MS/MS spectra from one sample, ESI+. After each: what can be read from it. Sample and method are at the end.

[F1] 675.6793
97.0996:6 "C7H13+"
100.0759:4
109.1012:4
111.1147:4
114.0894:4
121.1006:3
125.0941:3
125.1283:2
128.1046:4
135.1149:3
137.1315:4
149.1304:3
177.1630:4 "C13H21+"
184.1688:3
195.1768:3
209.1879:3
226.2149:3
254.2470:3
265.2495:2
282.2794:3
296.2942:3
303.3036:12
304.3083:5
321.3145:28
322.3178:8
338.3401:100 "C22H44NO+"
339.3445:22
340.3452:4
Interpretation: Composition C44H87N2O2+; not identified further. This scan alone may not settle the call. RT 9.2 min.

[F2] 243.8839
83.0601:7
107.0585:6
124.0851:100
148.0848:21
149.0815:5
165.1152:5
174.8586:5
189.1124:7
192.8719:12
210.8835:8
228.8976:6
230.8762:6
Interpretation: Unknown. RT 9.5 min.

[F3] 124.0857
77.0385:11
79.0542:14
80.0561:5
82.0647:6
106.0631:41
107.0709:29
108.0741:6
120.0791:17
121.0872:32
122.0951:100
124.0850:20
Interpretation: Small ions: 82.0647 C5H8N+, 79.0542 C6H7+, 77.0385 C6H5+. RT 9.6 min.

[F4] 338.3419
69.0686:53 "C5H9+"
79.0526:39 "C6H7+"
81.0683:54 "C6H9+"
83.0846:88 "C6H11+"
93.0691:36 "C7H9+"
95.0843:76 "C7H11+"
97.0633:57 "C6H9O+"
97.1003:97 "C7H13+"
100.0741:58 "C5H10NO+"
107.0834:50
109.0983:56
111.0785:46 "C7H11O+"
111.1142:31
114.0902:62 "C6H12NO+"
121.0998:67 "C9H13+"
123.1162:45 "C9H15+"
125.0945:37 "C8H13O+"
128.1046:37
135.1157:100 "C10H15+"
139.1107:35 "C9H15O+"
142.1218:25 "C8H16NO+"
149.1318:66 "C11H17+"
153.1240:26
163.1454:32
296.3284:37 "C20H42N+ (C2H2O lost)"
303.3043:38
321.3136:35 "C22H41O+ (NH3 lost)"
338.3401:90 "C22H44NO+ precursor"
Interpretation: Ion C22H44NO+, likely [M+H]+ of C22H43NO; structure open. Likely class: Fatty Acyls. RT 9.7 min.

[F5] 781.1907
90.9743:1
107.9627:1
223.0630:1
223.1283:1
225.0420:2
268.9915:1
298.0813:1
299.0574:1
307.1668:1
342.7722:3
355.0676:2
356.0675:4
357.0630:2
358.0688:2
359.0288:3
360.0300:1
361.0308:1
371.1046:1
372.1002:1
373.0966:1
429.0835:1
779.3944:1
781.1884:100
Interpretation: Likely siloxane background ion. This scan alone may not settle the call. RT 10.0 min.

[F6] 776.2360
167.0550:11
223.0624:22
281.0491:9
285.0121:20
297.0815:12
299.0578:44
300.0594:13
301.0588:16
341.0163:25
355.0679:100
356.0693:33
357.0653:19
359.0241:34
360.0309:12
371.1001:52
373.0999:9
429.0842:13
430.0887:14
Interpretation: Likely siloxane background ion. RT 10.0 min.

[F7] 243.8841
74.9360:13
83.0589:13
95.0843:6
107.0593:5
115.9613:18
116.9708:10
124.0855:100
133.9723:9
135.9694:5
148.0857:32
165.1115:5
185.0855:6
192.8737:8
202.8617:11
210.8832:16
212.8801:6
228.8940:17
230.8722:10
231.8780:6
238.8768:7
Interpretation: No annotation. RT 10.1 min.

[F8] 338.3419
69.0682:57
79.0536:26 "C6H7+"
81.0678:31
83.0853:68 "C6H11+"
93.0678:38
95.0841:85 "C7H11+"
97.0637:44 "C6H9O+"
97.0998:100 "C7H13+"
100.0747:44 "C5H10NO+"
107.0844:52 "C8H11+"
109.0998:34 "C8H13+"
111.0782:46
111.1158:37 "C8H15+"
114.0897:35 "C6H12NO+"
121.0994:68 "C9H13+"
123.1154:23 "C9H15+"
125.0945:29 "C8H13O+"
128.1062:47 "C7H14NO+"
135.1156:91 "C10H15+"
139.1098:38 "C9H15O+"
142.1216:27 "C8H16NO+"
149.1310:59 "C11H17+"
153.1274:23
163.1464:31 "C12H19+"
177.1622:27 "C13H21+"
303.3039:26
321.3143:40
338.3398:76 "C22H44NO+ precursor"
Interpretation: Ion C22H44NO+, likely [M+H]+ of C22H43NO; structure open. RT 10.2 min.

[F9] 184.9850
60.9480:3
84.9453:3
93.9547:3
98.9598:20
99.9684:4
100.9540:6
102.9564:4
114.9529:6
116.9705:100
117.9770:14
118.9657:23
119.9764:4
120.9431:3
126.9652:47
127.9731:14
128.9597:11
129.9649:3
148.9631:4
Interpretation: Likely inorganic or metal-containing ion. RT 10.5 min.

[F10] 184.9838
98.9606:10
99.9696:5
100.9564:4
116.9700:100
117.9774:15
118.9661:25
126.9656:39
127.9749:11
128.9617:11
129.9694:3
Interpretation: Likely inorganic or metal-containing ion. RT 11.3 min.

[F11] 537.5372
82.9451:5
90.9749:9
121.0618:4
123.0385:6
158.9652:5
175.0320:4
177.0902:4
181.0837:4
193.0766:4
226.9462:4
253.1044:4
265.1029:6
281.2920:22 "C18H37N2+"
282.2772:100 "C18H36NO+"
283.2823:16
293.1339:5
299.3039:20 "C18H39N2O+"
300.3091:10
381.7999:4
408.8004:5
471.7960:4
535.2896:4
535.3443:4
537.5308:5 "C34H69N2O2+ precursor"
Interpretation: Tentatively N-[2-(hexadecanoylamino)ethyl]hexadecanamide, CCCCCCCCCCCCCCCC(=O)NCCNC(=O)CCCCCCCCCCCCCCC or a related isomer (C34H68N2O2, [M+H]+). This scan alone may not settle the call. RT 11.4 min.
Structure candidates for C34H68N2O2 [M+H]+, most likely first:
N-[2-(hexadecanoylamino)ethyl]hexadecanamide, CCCCCCCCCCCCCCCC(=O)NCCNC(=O)CCCCCCCCCCCCCCC, p=53%
something else, p=47%

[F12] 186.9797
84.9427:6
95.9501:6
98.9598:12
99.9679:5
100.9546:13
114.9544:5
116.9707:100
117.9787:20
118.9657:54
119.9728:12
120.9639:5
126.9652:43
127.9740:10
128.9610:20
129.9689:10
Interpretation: Likely inorganic or metal-containing ion. RT 11.7 min.

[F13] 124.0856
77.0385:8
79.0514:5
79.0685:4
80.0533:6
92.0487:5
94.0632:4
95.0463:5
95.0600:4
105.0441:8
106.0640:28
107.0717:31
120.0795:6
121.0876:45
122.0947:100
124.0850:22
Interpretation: Small ions: 77.0385 C6H5+. RT 11.8 min.

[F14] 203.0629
115.9658:5
133.9724:11
136.0182:5
143.9683:15
159.0903:8 "C10H11N2+ (CS lost)"
163.0318:7 "C8H7N2S+ (C3H4 lost)"
188.0377:21 "C10H8N2S+•"
203.0617:100 "C11H11N2S+ precursor"
Interpretation: Ion C11H11N2S+, likely [M+H]+ of C11H10N2S; structure open. RT 12.0 min.

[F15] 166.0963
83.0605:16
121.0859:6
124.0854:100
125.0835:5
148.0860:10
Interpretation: Mass differences fit C2H2O to 124.0854. Small ions: 124.0854 C6H10N3+. RT 12.1 min.

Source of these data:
Species: Mus musculus
MS platform: maXis
Sample metadata: material: feces; treatment: control virus (no DREADD) with C21; time: day 9 of C21; genotype: TH-Cre
Tags: mouse, enteric nervous system
